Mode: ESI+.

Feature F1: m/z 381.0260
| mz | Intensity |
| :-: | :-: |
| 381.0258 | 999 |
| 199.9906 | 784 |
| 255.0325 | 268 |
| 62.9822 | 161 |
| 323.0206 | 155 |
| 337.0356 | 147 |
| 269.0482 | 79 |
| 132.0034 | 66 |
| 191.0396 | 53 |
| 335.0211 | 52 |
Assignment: Best ion formula, uncertain: C14H10ClF4N2O4+. (p = 0.64). Retention 0.3 min.
Possible structures for C14H9ClF4N2O4 [M+H]+ (probability): flufenpyr, Cc1c(C(F)(F)F)cnn(-c2cc(OCC(=O)O)c(Cl)cc2F)c1=O (0.23) | none of these (0.77)
Peak assignments: 255.0325: C11H9ClFN2O2+ | 323.0206: C12H8ClF4N2O2+ | 335.0211: C13H8ClF4N2O2+ | 337.0356: C13H10ClF4N2O2+ | 381.0258: C14H10ClF4N2O4+ (precursor)

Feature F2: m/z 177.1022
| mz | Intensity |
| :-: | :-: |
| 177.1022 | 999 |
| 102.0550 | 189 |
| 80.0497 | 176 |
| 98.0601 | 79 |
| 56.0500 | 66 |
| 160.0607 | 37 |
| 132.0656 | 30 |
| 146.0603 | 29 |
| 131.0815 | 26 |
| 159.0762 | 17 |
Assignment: Composition C10H13N2O+; not identified further. (p = 0.99). Retention 0.4 min.
Peak assignments: 56.0500: C3H6N+ | 80.0497: C5H6N+ | 98.0601: C5H8NO+ | 146.0603: C9H8NO+ | 177.1022: C10H13N2O+ (precursor)

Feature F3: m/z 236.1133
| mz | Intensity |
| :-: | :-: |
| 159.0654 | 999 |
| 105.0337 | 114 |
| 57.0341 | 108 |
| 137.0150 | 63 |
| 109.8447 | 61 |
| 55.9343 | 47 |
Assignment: Tentatively triacetin, CC(=O)OCC(COC(C)=O)OC(C)=O (C9H14O6, [M+NH4]+). (p = 0.55). Retention 2.6 min.
Possible structures for C9H14O6 [M+NH4]+ (probability): triacetin, CC(=O)OCC(COC(C)=O)OC(C)=O (0.55) | none of these (0.45)
Peak assignments: 57.0341: C3H5O+ | 105.0337: C7H5O+ | 159.0654: C7H11O4+

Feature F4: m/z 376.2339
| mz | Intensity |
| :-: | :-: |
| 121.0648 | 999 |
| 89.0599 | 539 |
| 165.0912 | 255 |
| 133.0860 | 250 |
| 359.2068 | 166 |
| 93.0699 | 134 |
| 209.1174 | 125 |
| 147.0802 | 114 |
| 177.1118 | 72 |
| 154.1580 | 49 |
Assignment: [M+NH4]+ of C18H30O7, probably OCCOCCOCCOCCOCCOCCOc1ccccc1. (p = 0.78). Retention 3.4 min.
Possible structures for C18H30O7 [M+NH4]+ (probability): OCCOCCOCCOCCOCCOCCOc1ccccc1 (0.78) | none of these (0.22)
Peak assignments: 89.0599: C4H9O2+ from *CCOCCO | 93.0699: C7H9+ | 121.0648: C8H9O+ from *CCOc1ccccc1 | 133.0860: C6H13O3+ from *CCOCCOCCO | 147.0802: C10H11O+ | 165.0912: C10H13O2+ from *CCOCCOc1ccccc1 | 177.1118: C8H17O4+ from *CCOCCOCCOCCO | 359.2068: C18H31O7+

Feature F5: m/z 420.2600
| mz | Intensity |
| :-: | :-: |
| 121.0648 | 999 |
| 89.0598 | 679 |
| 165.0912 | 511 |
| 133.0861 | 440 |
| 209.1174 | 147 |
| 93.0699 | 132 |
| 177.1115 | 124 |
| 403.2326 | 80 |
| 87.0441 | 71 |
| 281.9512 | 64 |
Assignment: [M+NH4]+ of C20H34O8, probably OCCOCCOCCOCCOCCOCCOCCOc1ccccc1. Likely class: Phenol ethers. (p = 0.78). Retention 3.4 min.
Possible structures for C20H34O8 [M+NH4]+ (probability): OCCOCCOCCOCCOCCOCCOCCOc1ccccc1 (0.78) | none of these (0.22)
Peak assignments: 87.0441: C4H7O2+ | 89.0598: C4H9O2+ from *CCOCCO | 93.0699: C7H9+ | 121.0648: C8H9O+ from *CCOc1ccccc1 | 133.0861: C6H13O3+ from *CCOCCOCCO | 165.0912: C10H13O2+ from *CCOCCOc1ccccc1 | 177.1115: C8H17O4+ from *CCOCCOCCOCCO | 209.1174: C12H17O3+ from *CCOCCOCCOc1ccccc1 | 403.2326: C20H35O8+

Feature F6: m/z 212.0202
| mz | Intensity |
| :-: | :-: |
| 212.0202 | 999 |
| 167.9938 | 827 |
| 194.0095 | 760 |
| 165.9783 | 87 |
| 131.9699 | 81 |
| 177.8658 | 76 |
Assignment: [M+H]+ of C9H9NOS2, probably 2-(1,3-benzothiazol-2-ylsulfanyl)ethanol, OCCSc1nc2ccccc2s1. (p = 0.79). Retention 3.5 min.
Possible structures for C9H9NOS2 [M+H]+ (probability): 2-(1,3-benzothiazol-2-ylsulfanyl)ethanol, OCCSc1nc2ccccc2s1 (0.79) | none of these (0.21)
Peak assignments: 165.9783: C7H4NS2+ | 167.9938: C7H6NS2+ | 194.0095: C9H8NS2+ | 212.0202: C9H10NOS2+ (precursor)

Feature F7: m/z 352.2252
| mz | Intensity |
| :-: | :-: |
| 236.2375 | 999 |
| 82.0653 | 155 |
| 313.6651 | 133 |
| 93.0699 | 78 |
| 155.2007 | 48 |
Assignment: Composition C16H35NO5P+; not identified further. Some main peaks are unassigned, so the spectrum may be mixed. Retention 4.2 min.

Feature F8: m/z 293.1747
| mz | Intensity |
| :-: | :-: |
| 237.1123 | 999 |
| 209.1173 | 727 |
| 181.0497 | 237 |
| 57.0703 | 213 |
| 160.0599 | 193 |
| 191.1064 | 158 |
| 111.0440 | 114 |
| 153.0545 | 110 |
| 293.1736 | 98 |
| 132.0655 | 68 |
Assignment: Ion C17H25O4+, likely [M+H]+ of C17H24O4; structure open. (p = 0.82). Retention 4.9 min.
Peak assignments: 57.0703: C4H9+ | 111.0440: C6H7O2+ | 153.0545: C8H9O3+ | 181.0497: C9H9O4+ | 191.1064: C12H15O2+ | 209.1173: C12H17O3+ | 237.1123: C13H17O4+ | 293.1736: C17H25O4+ (precursor)

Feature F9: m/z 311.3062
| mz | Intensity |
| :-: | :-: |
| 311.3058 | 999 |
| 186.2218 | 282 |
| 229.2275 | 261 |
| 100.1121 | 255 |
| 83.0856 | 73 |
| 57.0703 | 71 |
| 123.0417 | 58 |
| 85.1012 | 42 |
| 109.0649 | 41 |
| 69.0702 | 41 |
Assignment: Likely 1-cyclohexyl-3-dodecylurea, CCCCCCCCCCCCNC(=O)NC1CCCCC1 or a close isomer (C19H38N2O, [M+H]+). (p = 0.77). Retention 6.2 min.
Possible structures for C19H38N2O [M+H]+ (probability): 1-cyclohexyl-3-dodecylurea, CCCCCCCCCCCCNC(=O)NC1CCCCC1 (0.77) | none of these (0.23)
Peak assignments: 57.0703: C4H9+ | 69.0702: C5H9+ | 83.0856: C6H11+ | 85.1012: C6H13+ | 100.1121: C6H14N+ | 109.0649: C7H9O+ | 186.2218: C12H28N+ | 229.2275: C13H29N2O+ | 311.3058: C19H39N2O+ (precursor)

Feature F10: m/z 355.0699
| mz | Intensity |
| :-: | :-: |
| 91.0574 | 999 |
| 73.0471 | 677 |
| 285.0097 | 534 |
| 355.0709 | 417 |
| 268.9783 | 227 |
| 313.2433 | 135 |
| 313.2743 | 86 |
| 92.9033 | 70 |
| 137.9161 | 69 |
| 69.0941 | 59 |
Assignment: Reads as siloxane background ion. (p = 0.95). Retention 10.3 min.

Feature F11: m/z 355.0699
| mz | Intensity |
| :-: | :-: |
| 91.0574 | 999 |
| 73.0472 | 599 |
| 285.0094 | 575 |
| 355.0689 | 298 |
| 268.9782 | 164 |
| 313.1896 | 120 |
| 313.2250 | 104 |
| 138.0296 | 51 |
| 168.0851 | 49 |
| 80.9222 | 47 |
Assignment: Reads as siloxane background ion. (p = 0.95). Retention 10.8 min.

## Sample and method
Organism or sample type: Homo sapiens
Mass spectrometer: Q Exactive
Clinical group: osteoarthritis
Material: plasma
Project: 05122022 Osteoarthritis plasma
Accession: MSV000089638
